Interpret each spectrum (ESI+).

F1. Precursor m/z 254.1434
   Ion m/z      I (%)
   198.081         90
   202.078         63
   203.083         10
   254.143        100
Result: Likely Irgarol, CSc1nc(NC2CC2)nc(NC(C)(C)C)n1 (C11H19N5S, [M+H]+). (p = 0.84). RT = 431 s.
Ranked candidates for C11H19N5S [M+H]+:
- Irgarol, CSc1nc(NC2CC2)nc(NC(C)(C)C)n1: 0.84
- something else: 0.16
Annotated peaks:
- 198.081: C7H12N5S+ from *Nc1nc(NC2CC2)nc(SC)n1
- 254.143: C11H20N5S+ (precursor)

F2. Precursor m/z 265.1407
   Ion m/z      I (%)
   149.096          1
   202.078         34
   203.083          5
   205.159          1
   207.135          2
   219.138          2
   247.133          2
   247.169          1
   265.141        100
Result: Ion formula probably C13H22NaO4+. This ion alone may not settle the call. RT = 404 s

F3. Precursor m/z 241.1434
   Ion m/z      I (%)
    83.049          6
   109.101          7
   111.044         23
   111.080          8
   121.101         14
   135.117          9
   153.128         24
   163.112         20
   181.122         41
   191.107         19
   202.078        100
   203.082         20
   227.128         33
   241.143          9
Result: C13H21O4+; most likely C13H20O4 as [M+H]+. No structure assigned. (p = 0.90). RT = 418 s.
Annotated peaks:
- 83.049: C5H7O+
- 109.101: C8H13+
- 111.044: C6H7O2+
- 111.080: C7H11O+
- 121.101: C9H13+
- 135.117: C10H15+
- 153.128: C10H17O+ loss of C3H4O3
- 163.112: C11H15O+ loss of C2H6O3
- 181.122: C11H17O2+ loss of C2H4O2
- 191.107: C12H15O2+ loss of CH6O2
- 227.128: C12H19O4+ loss of CH2
- 241.143: C13H21O4+ (precursor)

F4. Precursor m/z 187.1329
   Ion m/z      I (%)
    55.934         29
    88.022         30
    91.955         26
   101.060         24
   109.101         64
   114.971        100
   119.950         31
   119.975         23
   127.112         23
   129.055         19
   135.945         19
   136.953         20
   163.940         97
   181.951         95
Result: C10H19O3+; most likely C10H18O3 as [M+H]+. No structure assigned. Some main peaks are unassigned, so the spectrum may be mixed. RT = 413 s

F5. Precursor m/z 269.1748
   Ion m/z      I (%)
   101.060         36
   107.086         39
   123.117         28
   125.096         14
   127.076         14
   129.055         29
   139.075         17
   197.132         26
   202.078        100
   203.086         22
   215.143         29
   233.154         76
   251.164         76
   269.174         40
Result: Ion formula C15H25O4+; adduct and structure open. (p = 1.00). RT = 397 s.
Annotated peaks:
- 101.060: C5H9O2+
- 107.086: C8H11+
- 123.117: C9H15+
- 125.096: C8H13O+
- 127.076: C7H11O2+
- 129.055: C6H9O3+
- 139.075: C8H11O2+
- 197.132: C15H17+ loss of H8O4
- 215.143: C15H19O+ loss of 3 H2O
- 233.154: C15H21O2+ loss of 2 H2O
- 251.164: C15H23O3+ loss of H2O
- 269.174: C15H25O4+ (precursor)

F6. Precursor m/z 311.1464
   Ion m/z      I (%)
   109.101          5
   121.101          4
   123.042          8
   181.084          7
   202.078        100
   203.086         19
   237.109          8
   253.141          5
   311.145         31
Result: Ion formula probably C14H24NaO6+. This ion alone may not settle the call. Some main peaks are unassigned, so the spectrum may be mixed. RT = 437 s

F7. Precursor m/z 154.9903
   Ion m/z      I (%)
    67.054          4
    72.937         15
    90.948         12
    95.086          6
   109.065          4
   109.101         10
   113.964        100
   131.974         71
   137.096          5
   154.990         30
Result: Reads as iron adduct ion (FeC4H7N2O+). (p = 0.92). RT = 422 s

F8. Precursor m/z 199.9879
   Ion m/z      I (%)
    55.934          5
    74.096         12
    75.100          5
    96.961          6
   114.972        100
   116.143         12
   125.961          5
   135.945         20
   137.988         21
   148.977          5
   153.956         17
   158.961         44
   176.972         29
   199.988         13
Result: Likely inorganic or metal-containing ion. (p = 0.80). RT = 413 s

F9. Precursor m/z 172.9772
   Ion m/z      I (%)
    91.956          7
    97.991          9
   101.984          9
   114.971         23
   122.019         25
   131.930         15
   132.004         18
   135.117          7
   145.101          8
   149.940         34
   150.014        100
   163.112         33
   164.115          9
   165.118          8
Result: Likely inorganic or metal-containing ion. A better scan would help confirm this. (p = 0.78). RT = 439 s

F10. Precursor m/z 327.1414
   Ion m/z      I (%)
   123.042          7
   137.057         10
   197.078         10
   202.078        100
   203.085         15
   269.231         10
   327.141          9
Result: Ion formula probably C14H24NaO7+. Some main peaks are unassigned, so the spectrum may be mixed. RT = 411 s

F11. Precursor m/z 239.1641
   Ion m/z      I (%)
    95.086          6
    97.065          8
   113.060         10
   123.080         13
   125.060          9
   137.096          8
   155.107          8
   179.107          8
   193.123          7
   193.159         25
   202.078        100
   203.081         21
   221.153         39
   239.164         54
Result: C14H23O3+; most likely C14H22O3 as [M+H]+. No structure assigned. RT = 399 s

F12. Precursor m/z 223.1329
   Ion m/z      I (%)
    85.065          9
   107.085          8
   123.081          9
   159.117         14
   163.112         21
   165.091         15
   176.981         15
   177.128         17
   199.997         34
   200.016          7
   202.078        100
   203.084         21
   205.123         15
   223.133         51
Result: C13H19O3+; most likely C13H18O3 as [M+H]+. No structure assigned. RT = 433 s

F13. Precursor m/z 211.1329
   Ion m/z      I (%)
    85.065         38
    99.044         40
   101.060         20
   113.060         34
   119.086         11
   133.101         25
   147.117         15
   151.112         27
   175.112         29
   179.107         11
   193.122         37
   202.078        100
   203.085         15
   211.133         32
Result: C12H19O3+; most likely C12H18O3 as [M+H]+. No structure assigned. (p = 0.78). RT = 402 s.
Annotated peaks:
- 85.065: C5H9O+
- 99.044: C5H7O2+
- 101.060: C5H9O2+
- 113.060: C6H9O2+ loss of C6H10O
- 119.086: C9H11+ loss of C3H8O3
- 133.101: C10H13+ loss of C2H6O3
- 147.117: C11H15+ loss of CH2O2 + H2O
- 151.112: C10H15O+ loss of C2H4O2
- 175.112: C12H15O+ loss of 2 H2O
- 179.107: C11H15O2+ loss of CH4O
- 193.122: C12H17O2+ loss of H2O
- 211.133: C12H19O3+ (precursor)

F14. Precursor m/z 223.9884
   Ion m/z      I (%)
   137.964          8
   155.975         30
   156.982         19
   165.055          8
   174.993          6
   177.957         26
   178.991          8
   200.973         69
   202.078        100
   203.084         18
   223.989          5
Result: Likely metal adduct ion. (p = 0.80). RT = 429 s

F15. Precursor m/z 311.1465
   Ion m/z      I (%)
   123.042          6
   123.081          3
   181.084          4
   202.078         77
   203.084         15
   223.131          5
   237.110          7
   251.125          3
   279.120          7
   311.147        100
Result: Ion formula probably C14H24NaO6+. This ion alone may not settle the call. RT = 415 s

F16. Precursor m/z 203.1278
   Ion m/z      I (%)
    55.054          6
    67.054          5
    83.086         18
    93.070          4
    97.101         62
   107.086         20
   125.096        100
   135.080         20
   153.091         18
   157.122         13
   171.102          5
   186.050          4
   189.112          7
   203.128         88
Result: Tentatively COC(=O)CCCCCCCC(=O)O or a related isomer (C10H18O4, [M+H]+). (p = 0.52). RT = 395 s.
Ranked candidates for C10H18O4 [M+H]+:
- COC(=O)CCCCCCCC(=O)O: 0.39
- Sebacic acid, O=C(O)CCCCCCCCC(=O)O: 0.09
- something else: 0.52
Annotated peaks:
- 55.054: C4H7+
- 67.054: C5H7+
- 83.086: C6H11+
- 93.070: C7H9+
- 97.101: C7H13+
- 107.086: C8H11+ loss of C2H8O4
- 125.096: C8H13O+ loss of C2H6O3
- 135.080: C9H11O+ loss of CH8O3
- 153.091: C9H13O2+ loss of CH6O2
- 157.122: C9H17O2+ loss of CH2O2
- 171.102: C9H15O3+ loss of CH4O
- 189.112: C9H17O4+ loss of CH2
- 203.128: C10H19O4+ (precursor)

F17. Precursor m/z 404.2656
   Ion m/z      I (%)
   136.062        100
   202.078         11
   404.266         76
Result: C21H34N5O3+; most likely C21H33N5O3 as [M+H]+. No structure assigned. Class: Imidazopyrimidines. (p = 0.85). RT = 431 s.
Ranked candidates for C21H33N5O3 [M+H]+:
- O=C(O)CCCCCCCCCCCCCCC(=O)Nc1ncnc2nc[nH]c12 (in silico): 0.23
- something else: 0.77
Annotated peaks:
- 136.062: C5H6N5+
- 404.266: C21H34N5O3+ (precursor)

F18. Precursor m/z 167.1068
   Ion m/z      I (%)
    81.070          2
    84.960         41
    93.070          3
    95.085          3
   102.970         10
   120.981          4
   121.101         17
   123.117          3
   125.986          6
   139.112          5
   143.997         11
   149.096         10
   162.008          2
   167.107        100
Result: Ion formula probably C10H15O2+. RT = 432 s

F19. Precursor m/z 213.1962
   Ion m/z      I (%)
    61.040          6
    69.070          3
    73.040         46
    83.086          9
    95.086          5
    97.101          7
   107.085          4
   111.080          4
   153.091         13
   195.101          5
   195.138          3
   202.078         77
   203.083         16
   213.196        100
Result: C12H25N2O+; most likely C12H24N2O as [M+H]+. No structure assigned. RT = 400 s

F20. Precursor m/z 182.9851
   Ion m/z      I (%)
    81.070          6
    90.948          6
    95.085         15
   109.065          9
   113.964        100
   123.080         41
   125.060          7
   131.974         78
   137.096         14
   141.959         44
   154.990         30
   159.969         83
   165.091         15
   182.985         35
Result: Mass differences fit CO to 154.990. RT = 404 s

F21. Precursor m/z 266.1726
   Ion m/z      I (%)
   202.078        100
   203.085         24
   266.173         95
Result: Ion formula C13H25NNaO3+; adduct and structure open. This ion alone may not settle the call. Some main peaks are unassigned, so the spectrum may be mixed. RT = 412 s

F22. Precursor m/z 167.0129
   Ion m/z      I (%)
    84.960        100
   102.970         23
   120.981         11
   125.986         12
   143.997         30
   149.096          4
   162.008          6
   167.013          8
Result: Likely inorganic or metal-containing ion. (p = 0.80). RT = 405 s

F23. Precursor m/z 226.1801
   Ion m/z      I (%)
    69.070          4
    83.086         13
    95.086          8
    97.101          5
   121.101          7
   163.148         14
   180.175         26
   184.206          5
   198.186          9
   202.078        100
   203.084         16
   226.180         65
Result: Ion formula C13H24NO2+; adduct and structure open. RT = 436 s

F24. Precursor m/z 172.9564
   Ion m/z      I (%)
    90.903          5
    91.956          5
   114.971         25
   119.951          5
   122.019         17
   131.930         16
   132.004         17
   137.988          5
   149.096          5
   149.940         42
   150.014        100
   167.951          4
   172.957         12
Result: Likely inorganic or metal-containing ion. (p = 0.80). RT = 435 s

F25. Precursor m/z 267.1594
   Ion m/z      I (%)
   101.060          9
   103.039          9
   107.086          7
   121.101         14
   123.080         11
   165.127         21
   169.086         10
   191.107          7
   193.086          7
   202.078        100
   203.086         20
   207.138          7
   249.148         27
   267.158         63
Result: C15H23O4+; most likely C15H22O4 as [M+H]+. No structure assigned. RT = 434 s

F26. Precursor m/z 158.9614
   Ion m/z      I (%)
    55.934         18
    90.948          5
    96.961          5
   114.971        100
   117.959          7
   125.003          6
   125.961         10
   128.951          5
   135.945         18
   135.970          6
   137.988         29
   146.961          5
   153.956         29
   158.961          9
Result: Likely inorganic or metal-containing ion. (p = 0.80). RT = 405 s

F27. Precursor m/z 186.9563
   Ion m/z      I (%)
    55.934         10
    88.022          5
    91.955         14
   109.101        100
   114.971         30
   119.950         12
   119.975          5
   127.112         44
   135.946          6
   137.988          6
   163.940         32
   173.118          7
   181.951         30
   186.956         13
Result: Likely inorganic or metal-containing ion. A better scan would help confirm this. (p = 0.78). RT = 411 s

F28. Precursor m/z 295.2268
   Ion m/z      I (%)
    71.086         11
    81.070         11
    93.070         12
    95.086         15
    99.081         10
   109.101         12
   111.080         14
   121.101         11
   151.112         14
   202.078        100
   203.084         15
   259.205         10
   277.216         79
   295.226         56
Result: C18H31O3+; most likely C18H30O3 as [M+H]+. No structure assigned. (p = 0.91). RT = 416 s.
Annotated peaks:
- 71.086: C5H11+
- 81.070: C6H9+
- 93.070: C7H9+
- 95.086: C7H11+
- 99.081: C6H11O+
- 109.101: C8H13+
- 111.080: C7H11O+
- 121.101: C9H13+
- 151.112: C10H15O+
- 259.205: C18H27O+ loss of 2 H2O
- 277.216: C18H29O2+ loss of H2O
- 295.226: C18H31O3+ (precursor)

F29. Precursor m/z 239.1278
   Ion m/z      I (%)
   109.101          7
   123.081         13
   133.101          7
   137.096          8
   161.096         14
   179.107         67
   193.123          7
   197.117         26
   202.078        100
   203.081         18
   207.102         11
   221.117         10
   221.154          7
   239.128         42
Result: C13H19O4+; most likely C13H18O4 as [M+H]+. No structure assigned. (p = 0.89). RT = 407 s.
Annotated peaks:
- 109.101: C8H13+
- 123.081: C8H11O+
- 133.101: C10H13+
- 137.096: C9H13O+
- 161.096: C11H13O+ loss of C2H6O3
- 179.107: C11H15O2+ loss of C2H4O2
- 193.123: C12H17O2+ loss of CH2O2
- 197.117: C11H17O3+ loss of C2H2O
- 207.102: C12H15O3+ loss of CH4O
- 221.117: C13H17O3+ loss of H2O
- 239.128: C13H19O4+ (precursor)

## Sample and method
Listed for the study as a whole: Synechococcus, environmental samples
Mass spectrometer: Orbitrap Exploris 480
Preparation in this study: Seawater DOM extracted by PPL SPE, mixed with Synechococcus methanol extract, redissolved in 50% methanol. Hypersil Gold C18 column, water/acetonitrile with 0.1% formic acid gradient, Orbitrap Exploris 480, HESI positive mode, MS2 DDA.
Material: algal extract only
Method: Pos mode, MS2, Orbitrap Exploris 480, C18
Study: DOM Interlab Ring Trial LCMS - Lab 26
